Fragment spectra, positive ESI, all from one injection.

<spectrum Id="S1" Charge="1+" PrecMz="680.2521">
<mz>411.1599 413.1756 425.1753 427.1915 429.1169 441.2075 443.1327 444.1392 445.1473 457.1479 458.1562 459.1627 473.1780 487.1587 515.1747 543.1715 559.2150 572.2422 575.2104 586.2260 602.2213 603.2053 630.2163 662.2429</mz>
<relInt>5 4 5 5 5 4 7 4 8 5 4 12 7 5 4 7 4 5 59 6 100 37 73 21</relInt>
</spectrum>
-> Candidate ion formulas, none certain: C33H40F2NO12+, score 0.48. Retention 1175 s.

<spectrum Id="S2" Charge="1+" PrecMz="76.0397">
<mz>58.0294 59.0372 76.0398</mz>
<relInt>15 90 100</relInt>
<assignment>"C2H4NO+" "" "C2H6NO2+ precursor"</assignment>
</spectrum>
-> Tentative composition C2H6NO2+. Estimated probability 0.67. Retention 1215 s.
Possible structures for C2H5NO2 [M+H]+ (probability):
N,N-dihydroxyethenamine, C=CN(O)O, p=0.11
Glycine, NCC(=O)O, p=0.08
Nitroethane, CC[N+](=O)[O-], p=0.06
2-hydroxyacetamide, NC(=O)CO, p=0.05
Acetohydroxamic acid, CC(=O)NO, p=0.04
other, p=0.66

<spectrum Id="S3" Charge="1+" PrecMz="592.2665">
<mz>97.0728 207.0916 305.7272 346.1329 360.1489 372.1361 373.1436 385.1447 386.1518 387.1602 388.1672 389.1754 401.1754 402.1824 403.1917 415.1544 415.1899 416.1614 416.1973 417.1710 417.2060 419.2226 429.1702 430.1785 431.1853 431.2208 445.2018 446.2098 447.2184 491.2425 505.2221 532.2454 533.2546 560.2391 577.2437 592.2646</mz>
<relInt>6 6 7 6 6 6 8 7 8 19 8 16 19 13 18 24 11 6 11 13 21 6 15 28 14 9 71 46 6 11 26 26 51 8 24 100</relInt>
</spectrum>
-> Mass differences fit C6H10O4 to 446.2098. Retention 1216 s.

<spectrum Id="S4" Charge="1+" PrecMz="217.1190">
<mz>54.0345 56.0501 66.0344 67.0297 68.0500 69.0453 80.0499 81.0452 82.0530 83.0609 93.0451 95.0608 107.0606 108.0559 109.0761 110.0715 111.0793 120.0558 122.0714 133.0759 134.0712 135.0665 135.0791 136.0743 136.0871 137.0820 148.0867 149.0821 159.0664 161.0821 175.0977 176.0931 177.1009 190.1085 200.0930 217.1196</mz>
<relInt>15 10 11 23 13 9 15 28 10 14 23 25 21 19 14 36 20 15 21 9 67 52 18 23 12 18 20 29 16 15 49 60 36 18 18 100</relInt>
<assignment>"C3H4N+" "C3H6N+" "C4H4N+" "C3H3N2+" "C4H6N+" "C3H5N2+" "C5H6N+" "C4H5N2+" "" "C4H7N2+" "C5H5N2+" "C5H7N2+" "C6H7N2+" "C5H6N3+" "C6H9N2+" "C5H8N3+" "" "C6H6N3+" "C6H8N3+" "C8H9N2+" "C7H8N3+" "C6H7N4+" "C7H9N3+•" "C6H8N4+•" "C7H10N3+" "C6H9N4+" "C8H10N3+" "C7H9N4+" "C8H7N4+" "C8H9N4+" "C9H11N4+" "C8H10N5+" "C8H11N5+•" "C9H12N5+" "C10H10N5+" "C10H13N6+ precursor"</assignment>
</spectrum>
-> Tentative composition C10H13N6+. Estimated probability 0.74. Retention 1227 s.

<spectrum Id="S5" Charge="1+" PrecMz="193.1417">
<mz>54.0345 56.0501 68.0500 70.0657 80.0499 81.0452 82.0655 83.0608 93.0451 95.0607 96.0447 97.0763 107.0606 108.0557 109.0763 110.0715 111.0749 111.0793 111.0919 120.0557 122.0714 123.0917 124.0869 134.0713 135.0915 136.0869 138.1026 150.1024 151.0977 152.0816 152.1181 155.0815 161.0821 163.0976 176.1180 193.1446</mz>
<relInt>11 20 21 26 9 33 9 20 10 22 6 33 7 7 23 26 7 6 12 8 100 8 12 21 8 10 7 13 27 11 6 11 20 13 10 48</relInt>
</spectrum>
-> By mass alone: 111.0919 C6H11N2+, 97.0763 C5H9N2+, 83.0608 C4H7N2+, 82.0655 C5H8N+, 70.0657 C4H8N+, 68.0500 C4H6N+, 56.0501 C3H6N+, 54.0345 C3H4N+. Commonly read as 70.0657 (proline immonium), though other structures fit. Retention 1268 s.

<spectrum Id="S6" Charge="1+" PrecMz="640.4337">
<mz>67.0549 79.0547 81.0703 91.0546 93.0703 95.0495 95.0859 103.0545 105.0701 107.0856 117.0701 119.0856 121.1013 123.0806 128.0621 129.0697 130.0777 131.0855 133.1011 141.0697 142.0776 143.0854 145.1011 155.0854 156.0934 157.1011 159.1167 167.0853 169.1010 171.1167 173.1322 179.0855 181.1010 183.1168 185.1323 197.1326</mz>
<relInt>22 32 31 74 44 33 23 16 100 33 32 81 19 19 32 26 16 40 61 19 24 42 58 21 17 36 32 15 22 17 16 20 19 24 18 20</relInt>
<assignment>"C5H7+" "C6H7+" "C6H9+" "C7H7+" "C7H9+" "C6H7O+" "C7H11+" "C8H7+" "C8H9+" "C8H11+" "C9H9+" "C9H11+" "C9H13+" "C8H11O+" "C10H8+•" "C10H9+" "C10H10+•" "C10H11+" "C10H13+" "C11H9+" "C11H10+•" "C11H11+" "C11H13+" "C12H11+" "C12H12+•" "C12H13+" "C12H15+" "C13H11+" "C13H13+" "C13H15+" "C13H17+" "C14H11+" "C14H13+" "C14H15+" "C14H17+" "C15H17+"</assignment>
</spectrum>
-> Tentative composition C42H58NO4+. Estimated probability 0.72. Retention 1291 s.

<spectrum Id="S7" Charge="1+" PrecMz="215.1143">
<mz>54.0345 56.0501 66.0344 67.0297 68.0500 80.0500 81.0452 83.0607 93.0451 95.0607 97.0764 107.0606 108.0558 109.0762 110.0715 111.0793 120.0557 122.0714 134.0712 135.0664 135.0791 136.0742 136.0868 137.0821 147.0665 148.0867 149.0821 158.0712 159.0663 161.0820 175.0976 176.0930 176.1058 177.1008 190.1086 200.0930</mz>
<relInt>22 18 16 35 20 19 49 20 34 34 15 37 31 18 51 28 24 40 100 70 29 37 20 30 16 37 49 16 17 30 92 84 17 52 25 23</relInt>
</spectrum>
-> By mass alone: 148.0867 C8H10N3+, 136.0868 C7H10N3+, 122.0714 C6H8N3+, 110.0715 C5H8N3+, 109.0762 C6H9N2+, 108.0558 C5H6N3+, 107.0606 C6H7N2+, 97.0764 C5H9N2+, 95.0607 C5H7N2+, 93.0451 C5H5N2+, 83.0607 C4H7N2+, 81.0452 C4H5N2+, 80.0500 C5H6N+, 68.0500 C4H6N+, 67.0297 C3H3N2+, 66.0344 C4H4N+, 56.0501 C3H6N+, 54.0345 C3H4N+. Commonly read as 110.0715 (histidine immonium), though other structures fit. Retention 1301 s.

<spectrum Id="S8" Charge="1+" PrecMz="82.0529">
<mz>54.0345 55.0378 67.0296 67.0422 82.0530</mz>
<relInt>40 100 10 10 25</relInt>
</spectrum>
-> By mass alone: 67.0296 C3H3N2+, 54.0345 C3H4N+. Retention 1316 s.

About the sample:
Species: Arabidopsis thaliana
Acquired on: Q Exactive
Preparation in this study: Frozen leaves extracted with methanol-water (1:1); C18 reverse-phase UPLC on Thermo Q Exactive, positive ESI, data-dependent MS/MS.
Run details: material: leaves; time: 6 h after wounding; extract: methanol-water (1:1); setting: far-red enriched light; genotype: sulfotransferase 2a mutant; method: C18 reverse phase, positive ESI, Q Exactive; treatment: wounding
Study: Athaliana WT mutant 0-6h positive mode
